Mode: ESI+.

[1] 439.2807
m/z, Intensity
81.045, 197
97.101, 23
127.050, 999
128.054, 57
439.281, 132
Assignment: Ranked ion formulas (unconfirmed): C23H39N2O6+ (87% of fragment height). Under C23H39N2O6+: peaks explained: 127.050 C5H7N2O2+, 81.045 C4H5N2+. RT = 206 s

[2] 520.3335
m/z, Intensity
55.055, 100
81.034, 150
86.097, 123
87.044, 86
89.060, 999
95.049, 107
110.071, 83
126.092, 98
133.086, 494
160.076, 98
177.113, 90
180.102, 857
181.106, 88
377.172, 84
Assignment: Best ion formula, uncertain: C22H50NO12+. RT = 209 s.
Fragment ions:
- m/z 180.102 C10H14NO2+
- m/z 177.113 C8H17O4+
- m/z 160.076 C10H10NO+
- m/z 133.086 C6H13O3+
- m/z 95.049 C6H7O+
- m/z 89.060 C4H9O2+
- m/z 87.044 C4H7O2+
- m/z 81.034 C5H5O+
- m/z 55.055 C4H7+

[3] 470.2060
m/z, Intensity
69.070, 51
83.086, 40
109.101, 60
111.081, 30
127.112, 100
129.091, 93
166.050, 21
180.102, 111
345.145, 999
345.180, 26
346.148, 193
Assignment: Fragments with one fitting formula: 129.091 C7H13O2+, 127.112 C8H15O+, 109.101 C8H13+, 69.070 C5H9+. RT = 210 s

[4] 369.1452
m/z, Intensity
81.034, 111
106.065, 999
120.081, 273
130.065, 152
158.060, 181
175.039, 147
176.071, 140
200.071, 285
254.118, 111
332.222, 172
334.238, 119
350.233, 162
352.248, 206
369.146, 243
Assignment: Ranked ion formulas (unconfirmed): C20H21N2O5+ (72% of fragment height). Top candidate: [M+H]+ of C20H20N2O5. Under C20H21N2O5+: fragment formulas: 254.118 C16H16NO2+, 200.071 C12H10NO2+, 176.071 C10H10NO2+, 175.039 C10H7O3+, 158.060 C10H8NO+, 130.065 C9H8N+, 120.081 C8H10N+, 106.065 C7H8N+, 81.034 C5H5O+. RT = 210 s

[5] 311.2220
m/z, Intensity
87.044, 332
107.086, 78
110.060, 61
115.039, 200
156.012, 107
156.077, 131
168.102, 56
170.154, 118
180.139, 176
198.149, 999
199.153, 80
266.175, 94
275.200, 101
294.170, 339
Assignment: Losses from the precursor: 2 H2O to 275.200. Fragments with one fitting formula: 115.039 C5H7O3+, 110.060 C6H8NO+, 107.086 C8H11+, 87.044 C4H7O2+. RT = 211 s

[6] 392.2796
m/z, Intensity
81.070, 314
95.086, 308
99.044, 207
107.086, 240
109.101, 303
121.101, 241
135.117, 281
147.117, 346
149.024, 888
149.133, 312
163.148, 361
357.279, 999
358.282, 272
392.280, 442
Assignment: Best ion formula, uncertain: C23H38NO4+. Another ion of the same compound would help confirm this. RT = 213 s.
Fragment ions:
- m/z 392.280 precursor
- m/z 163.148 C12H19+
- m/z 149.133 C11H17+
- m/z 149.024 C8H5O3+
- m/z 147.117 C11H15+
- m/z 135.117 C10H15+
- m/z 121.101 C9H13+
- m/z 109.101 C8H13+
- m/z 107.086 C8H11+
- m/z 99.044 C5H7O2+
- m/z 95.086 C7H11+
- m/z 81.070 C6H9+

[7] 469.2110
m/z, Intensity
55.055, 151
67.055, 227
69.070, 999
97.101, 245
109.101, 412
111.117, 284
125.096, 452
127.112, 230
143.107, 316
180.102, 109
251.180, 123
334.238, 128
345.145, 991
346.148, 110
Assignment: Fragments with one fitting formula: 143.107 C8H15O2+, 127.112 C8H15O+, 125.096 C8H13O+, 111.117 C8H15+, 109.101 C8H13+, 97.101 C7H13+, 69.070 C5H9+, 67.055 C5H7+, 55.055 C4H7+. RT = 214 s

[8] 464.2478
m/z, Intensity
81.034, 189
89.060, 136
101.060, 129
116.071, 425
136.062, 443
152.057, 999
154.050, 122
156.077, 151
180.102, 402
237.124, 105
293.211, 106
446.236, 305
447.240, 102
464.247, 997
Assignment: Fragments with one fitting formula: 156.077 C6H10N3O2+, 154.050 C7H8NO3+, 136.062 C5H6N5+, 116.071 C5H10NO2+, 101.060 C5H9O2+, 89.060 C4H9O2+, 81.034 C5H5O+. Commonly read as 136.062 (protonated adenine), though other structures fit. RT = 214 s

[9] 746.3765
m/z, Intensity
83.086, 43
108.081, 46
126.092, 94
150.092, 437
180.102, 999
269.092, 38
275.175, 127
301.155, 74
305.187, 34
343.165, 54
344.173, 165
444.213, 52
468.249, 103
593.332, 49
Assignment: Fragments with one fitting formula: 150.092 C9H12NO+, 126.092 C7H12NO+. RT = 215 s

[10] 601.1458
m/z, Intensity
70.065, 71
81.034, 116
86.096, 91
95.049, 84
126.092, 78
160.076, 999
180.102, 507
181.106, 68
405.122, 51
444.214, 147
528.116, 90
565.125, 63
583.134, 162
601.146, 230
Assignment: Ranked ion formulas (unconfirmed): C31H25N2O11+ (90% of fragment height). Top candidate: [M+H]+ of C31H24N2O11. Under C31H25N2O11+: fragment formulas: 583.134 C31H23N2O10+, 565.125 C31H21N2O9+, 180.102 C10H14NO2+, 160.076 C10H10NO+, 126.092 C7H12NO+, 95.049 C6H7O+, 86.096 C5H12N+, 81.034 C5H5O+, 70.065 C4H8N+. RT = 215 s

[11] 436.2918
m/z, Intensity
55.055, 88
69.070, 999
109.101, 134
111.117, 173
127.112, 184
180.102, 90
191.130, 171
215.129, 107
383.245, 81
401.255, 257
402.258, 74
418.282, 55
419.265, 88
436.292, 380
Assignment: Best ion formula, uncertain: C22H38N5O4+. RT = 217 s.
Fragment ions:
- m/z 436.292 precursor
- m/z 419.265 C22H35N4O4+
- m/z 418.282 C22H36N5O3+
- m/z 401.255 C22H33N4O3+
- m/z 383.245 C22H31N4O2+
- m/z 215.129 C12H15N4+
- m/z 191.130 C10H15N4+
- m/z 180.102 C10H14NO2+
- m/z 127.112 C8H15O+
- m/z 111.117 C8H15+
- m/z 109.101 C8H13+
- m/z 69.070 C5H9+
- m/z 55.055 C4H7+

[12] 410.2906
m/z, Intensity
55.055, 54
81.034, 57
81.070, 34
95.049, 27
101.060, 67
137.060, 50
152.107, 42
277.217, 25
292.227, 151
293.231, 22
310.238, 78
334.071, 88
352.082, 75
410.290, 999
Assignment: Best ion formula, uncertain: C23H40NO5+. RT = 217 s.
Fragment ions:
- m/z 410.290 precursor
- m/z 310.238 C18H32NO3+
- m/z 292.227 C18H30NO2+
- m/z 277.217 C18H29O2+
- m/z 152.107 C9H14NO+
- m/z 137.060 C8H9O2+
- m/z 101.060 C5H9O2+
- m/z 95.049 C6H7O+
- m/z 81.070 C6H9+
- m/z 81.034 C5H5O+
- m/z 55.055 C4H7+

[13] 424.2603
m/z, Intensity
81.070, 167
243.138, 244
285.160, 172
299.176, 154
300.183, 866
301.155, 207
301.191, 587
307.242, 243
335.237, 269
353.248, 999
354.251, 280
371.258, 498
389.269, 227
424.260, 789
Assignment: Fragments with one fitting formula: 81.070 C6H9+. Ranked ion formulas (unconfirmed): C25H34N3O3+ (83% of fragment height). RT = 218 s

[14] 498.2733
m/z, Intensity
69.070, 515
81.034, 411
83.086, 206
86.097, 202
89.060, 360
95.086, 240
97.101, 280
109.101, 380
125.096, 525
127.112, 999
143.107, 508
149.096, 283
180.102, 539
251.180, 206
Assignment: Fragments with one fitting formula: 149.096 C10H13O+, 143.107 C8H15O2+, 127.112 C8H15O+, 125.096 C8H13O+, 109.101 C8H13+, 97.101 C7H13+, 95.086 C7H11+, 89.060 C4H9O2+, 86.097 C5H12N+, 83.086 C6H11+, 81.034 C5H5O+, 69.070 C5H9+. Commonly read as 89.060 (polyethylene glycol unit), 86.097 (leucine or isoleucine immonium), though other structures fit. Ranked ion formulas (unconfirmed): C22H44NO9S+ (96% of fragment height). RT = 219 s

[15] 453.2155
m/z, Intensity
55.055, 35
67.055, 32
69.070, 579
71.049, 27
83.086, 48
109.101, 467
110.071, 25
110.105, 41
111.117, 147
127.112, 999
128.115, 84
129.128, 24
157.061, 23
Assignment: Fragments with one fitting formula: 127.112 C8H15O+, 111.117 C8H15+, 109.101 C8H13+, 69.070 C5H9+. RT = 220 s

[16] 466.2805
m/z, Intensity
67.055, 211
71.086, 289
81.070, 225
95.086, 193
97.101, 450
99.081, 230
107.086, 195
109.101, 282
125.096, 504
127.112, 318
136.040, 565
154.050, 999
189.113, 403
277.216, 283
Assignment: Ion C25H40NO7+, likely [M+H]+ of C25H39NO7; structure open. RT = 220 s.
Fragment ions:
- m/z 277.216 C18H29O2+
- m/z 189.113 C9H17O4+
- m/z 154.050 C7H8NO3+
- m/z 136.040 C7H6NO2+
- m/z 127.112 C8H15O+
- m/z 125.096 C8H13O+
- m/z 109.101 C8H13+
- m/z 107.086 C8H11+
- m/z 99.081 C6H11O+
- m/z 97.101 C7H13+
- m/z 95.086 C7H11+
- m/z 81.070 C6H9+
- m/z 71.086 C5H11+
- m/z 67.055 C5H7+

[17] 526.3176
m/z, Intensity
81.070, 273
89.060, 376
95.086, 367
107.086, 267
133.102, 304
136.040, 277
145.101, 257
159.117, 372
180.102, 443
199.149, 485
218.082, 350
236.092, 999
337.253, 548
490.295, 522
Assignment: Best ion formula, uncertain: C31H44NO6+. RT = 221 s.
Fragment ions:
- m/z 490.295 C31H40NO4+
- m/z 337.253 C24H33O+
- m/z 236.092 C12H14NO4+
- m/z 218.082 C12H12NO3+
- m/z 199.149 C15H19+
- m/z 180.102 C10H14NO2+
- m/z 159.117 C12H15+
- m/z 145.101 C11H13+
- m/z 136.040 C7H6NO2+
- m/z 133.102 C10H13+
- m/z 107.086 C8H11+
- m/z 95.086 C7H11+
- m/z 81.070 C6H9+

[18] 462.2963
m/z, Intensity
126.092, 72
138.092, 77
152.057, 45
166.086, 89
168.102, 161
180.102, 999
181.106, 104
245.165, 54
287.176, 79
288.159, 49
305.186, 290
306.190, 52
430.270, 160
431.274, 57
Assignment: Losses from the precursor: CH4O to 430.270. Ranked ion formulas (unconfirmed): C25H40N3O5+ (86% of fragment height). Top candidate: [M+H]+ of C25H39N3O5. Under C25H40N3O5+: assigned ions: 430.270 C24H36N3O4+, 305.186 C17H25N2O3+, 288.159 C17H22NO3+, 287.176 C17H23N2O2+, 245.165 C15H21N2O+, 180.102 C10H14NO2+, 168.102 C9H14NO2+, 166.086 C9H12NO2+, 138.092 C8H12NO+, 126.092 C7H12NO+. RT = 226 s

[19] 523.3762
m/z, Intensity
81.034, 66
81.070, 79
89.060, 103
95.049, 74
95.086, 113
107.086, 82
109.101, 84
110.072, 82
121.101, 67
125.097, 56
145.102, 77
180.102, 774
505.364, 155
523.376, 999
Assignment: Fragments with one fitting formula: 145.102 C11H13+, 125.097 C8H13O+, 121.101 C9H13+, 110.072 C5H8N3+, 109.101 C8H13+, 107.086 C8H11+, 95.086 C7H11+, 95.049 C6H7O+, 89.060 C4H9O2+, 81.070 C6H9+, 81.034 C5H5O+. Ranked ion formulas (unconfirmed): C29H51N2O6+ (91% of fragment height); C30H47N6O2+ (93% of fragment height). RT = 230 s

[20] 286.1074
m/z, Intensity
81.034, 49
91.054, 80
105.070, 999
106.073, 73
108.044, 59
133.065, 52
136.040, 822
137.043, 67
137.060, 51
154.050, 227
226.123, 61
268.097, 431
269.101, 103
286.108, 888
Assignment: Tentatively 2-hydroxy-5-(3-phenylpropanoylamino)benzoic acid, O=C(CCc1ccccc1)Nc1ccc(O)c(C(=O)O)c1 (C16H15NO4, [M+H]+). RT = 231 s.
Fragment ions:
- m/z 286.108 precursor
- m/z 268.097 C16H14NO3+
- m/z 154.050 C7H8NO3+
- m/z 137.060 C8H9O2+
- m/z 136.040 C7H6NO2+
- m/z 133.065 C9H9O+
- m/z 108.044 C6H6NO+
- m/z 105.070 C8H9+
- m/z 91.054 C7H7+
- m/z 81.034 C5H5O+
Possible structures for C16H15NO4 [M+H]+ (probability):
- 2-hydroxy-5-(3-phenylpropanoylamino)benzoic acid, O=C(CCc1ccccc1)Nc1ccc(O)c(C(=O)O)c1: 0.65
- not listed: 0.35

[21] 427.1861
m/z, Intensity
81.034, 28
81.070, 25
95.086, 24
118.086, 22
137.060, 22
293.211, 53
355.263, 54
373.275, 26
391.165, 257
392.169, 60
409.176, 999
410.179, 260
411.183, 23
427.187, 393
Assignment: Ion C23H27N2O6+, likely [M+H]+ of C23H26N2O6; structure open. RT = 231 s.
Fragment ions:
- m/z 427.187 precursor
- m/z 409.176 C23H25N2O5+
- m/z 391.165 C23H23N2O4+

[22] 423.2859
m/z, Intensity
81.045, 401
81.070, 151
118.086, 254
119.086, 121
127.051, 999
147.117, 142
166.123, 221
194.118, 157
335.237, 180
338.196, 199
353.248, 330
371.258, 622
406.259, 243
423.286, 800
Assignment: Losses from the precursor: NH3 to 406.259. Fragments with one fitting formula: 166.123 C10H16NO+, 147.117 C11H15+, 127.051 C5H7N2O2+, 119.086 C9H11+, 118.086 C5H12NO2+, 81.070 C6H9+, 81.045 C4H5N2+. RT = 231 s

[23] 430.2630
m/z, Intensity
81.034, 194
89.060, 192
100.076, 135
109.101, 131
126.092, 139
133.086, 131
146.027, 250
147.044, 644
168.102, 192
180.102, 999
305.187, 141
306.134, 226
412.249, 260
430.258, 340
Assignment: Fragments with one fitting formula: 133.086 C6H13O3+, 126.092 C7H12NO+, 109.101 C8H13+, 100.076 C5H10NO+, 89.060 C4H9O2+, 81.034 C5H5O+. Commonly read as 89.060 (polyethylene glycol unit), though other structures fit. Ranked ion formulas (unconfirmed): C22H40NO5S+ (77% of fragment height). RT = 233 s

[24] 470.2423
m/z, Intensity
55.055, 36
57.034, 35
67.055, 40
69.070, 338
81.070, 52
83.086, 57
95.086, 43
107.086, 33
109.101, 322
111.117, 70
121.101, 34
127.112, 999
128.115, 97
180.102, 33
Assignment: Fragments with one fitting formula: 127.112 C8H15O+, 111.117 C8H15+, 109.101 C8H13+, 83.086 C6H11+, 81.070 C6H9+, 69.070 C5H9+. RT = 235 s

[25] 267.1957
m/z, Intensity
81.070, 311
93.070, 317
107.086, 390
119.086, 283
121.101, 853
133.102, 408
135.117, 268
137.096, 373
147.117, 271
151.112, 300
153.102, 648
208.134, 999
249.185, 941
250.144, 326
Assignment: Losses from the precursor: H2O to 249.185. Fragments with one fitting formula: 151.112 C10H15O+, 147.117 C11H15+, 137.096 C9H13O+, 135.117 C10H15+, 133.102 C10H13+, 121.101 C9H13+, 119.086 C9H11+, 107.086 C8H11+, 93.070 C7H9+, 81.070 C6H9+. RT = 236 s

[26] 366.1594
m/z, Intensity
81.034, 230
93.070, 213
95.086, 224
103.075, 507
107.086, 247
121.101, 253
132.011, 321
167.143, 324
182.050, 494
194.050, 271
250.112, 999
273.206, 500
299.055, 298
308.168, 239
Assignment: Ion C16H24N5O3S+, likely [M+H]+ of C16H23N5O3S; structure open. This scan alone may not settle the call. RT = 237 s.
Fragment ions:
- m/z 308.168 C15H24N4OS+•
- m/z 250.112 C11H16N5S+
- m/z 194.050 C7H8N5S+
- m/z 182.050 C6H8N5S+
- m/z 167.143 C11H19O+
- m/z 132.011 C4H6NO2S+
- m/z 121.101 C9H13+
- m/z 107.086 C8H11+
- m/z 103.075 C5H11O2+
- m/z 95.086 C7H11+
- m/z 93.070 C7H9+
- m/z 81.034 C5H5O+
Possible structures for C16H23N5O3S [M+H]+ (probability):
- CSc1nc(NCC=C(C)C)c2ncn(C3CC(O)C(CO)O3)c2n1 (in silico): 0.15
- not listed: 0.85

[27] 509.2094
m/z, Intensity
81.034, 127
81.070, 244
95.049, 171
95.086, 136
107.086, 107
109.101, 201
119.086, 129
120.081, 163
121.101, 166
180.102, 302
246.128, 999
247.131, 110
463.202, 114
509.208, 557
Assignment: Fragments with one fitting formula: 121.101 C9H13+, 120.081 C8H10N+, 119.086 C9H11+, 109.101 C8H13+, 107.086 C8H11+, 95.086 C7H11+, 95.049 C6H7O+, 81.070 C6H9+, 81.034 C5H5O+. Commonly read as 120.081 (phenylalanine immonium), though other structures fit. RT = 237 s

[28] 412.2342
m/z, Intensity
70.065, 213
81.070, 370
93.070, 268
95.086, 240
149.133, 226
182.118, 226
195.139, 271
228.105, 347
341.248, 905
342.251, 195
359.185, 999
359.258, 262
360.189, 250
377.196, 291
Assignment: Fragments with one fitting formula: 149.133 C11H17+, 95.086 C7H11+, 93.070 C7H9+, 81.070 C6H9+, 70.065 C4H8N+. Commonly read as 70.065 (proline immonium), though other structures fit. RT = 238 s

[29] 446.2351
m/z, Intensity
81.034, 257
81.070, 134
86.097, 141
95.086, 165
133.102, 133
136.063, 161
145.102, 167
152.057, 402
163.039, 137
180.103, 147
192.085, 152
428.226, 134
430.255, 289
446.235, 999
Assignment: Losses from the precursor: H2O to 428.226. Fragments with one fitting formula: 145.102 C11H13+, 133.102 C10H13+, 95.086 C7H11+, 86.097 C5H12N+, 81.070 C6H9+, 81.034 C5H5O+. Commonly read as 86.097 (leucine or isoleucine immonium), though other structures fit. RT = 239 s

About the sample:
Source: Homo sapiens
Acquired on: Q Exactive
Preparation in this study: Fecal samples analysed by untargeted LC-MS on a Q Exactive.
Material: feces
Clinical group: inflammatory bowel disease
Dataset: IBD Stool Samples Metabolomics
Repository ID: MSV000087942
